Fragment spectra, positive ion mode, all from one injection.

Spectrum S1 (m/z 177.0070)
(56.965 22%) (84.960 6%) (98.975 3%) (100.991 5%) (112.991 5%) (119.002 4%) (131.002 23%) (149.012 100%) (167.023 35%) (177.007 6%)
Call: Likely calcium adduct ion: CaC4H9O5+. Estimated probability 0.97.

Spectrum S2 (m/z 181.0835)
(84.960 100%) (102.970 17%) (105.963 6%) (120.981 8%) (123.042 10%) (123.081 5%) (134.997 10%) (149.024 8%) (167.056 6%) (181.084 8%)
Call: Ion formula probably C8H14NaO3+. The call may need more than this one scan. Much of the strong signal is not assigned to this ion.

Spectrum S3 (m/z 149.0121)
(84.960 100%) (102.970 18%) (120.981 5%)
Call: Likely calcium adduct ion: CaC3H9O4+. Estimated probability 0.72.

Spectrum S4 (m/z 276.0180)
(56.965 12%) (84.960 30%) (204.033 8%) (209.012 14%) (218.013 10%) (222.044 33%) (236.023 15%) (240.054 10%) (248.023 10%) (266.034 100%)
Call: Likely calcium adduct ion: CaC11H10NO5+. Estimated probability 0.63.

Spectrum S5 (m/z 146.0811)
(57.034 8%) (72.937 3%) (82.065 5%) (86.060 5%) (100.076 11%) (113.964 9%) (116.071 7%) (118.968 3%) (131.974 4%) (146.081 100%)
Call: C6H12NO3+; most likely C6H11NO3 as [M+H]+. No structure assigned. Estimated probability 0.74.
Fragment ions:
  57.034 C3H5O+ loss of C3H7NO2
  82.065 C5H8N+ loss of CH2O2 + H2O
  86.060 C4H8NO+ loss of C2H4O2
  100.076 C5H10NO+ loss of CH2O2
  116.071 C5H10NO2+ loss of CH2O
  146.081 C6H12NO3+ (precursor)

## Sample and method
Mass spectrometer: Q Exactive
Material: chemical standard
Run type: standard
Method: Q Exactive, positive mode
Study: MSMS-Chooser Methods - Q Exactive
Keywords: metabolomics, MSMS-Chooser, Chemical Standards
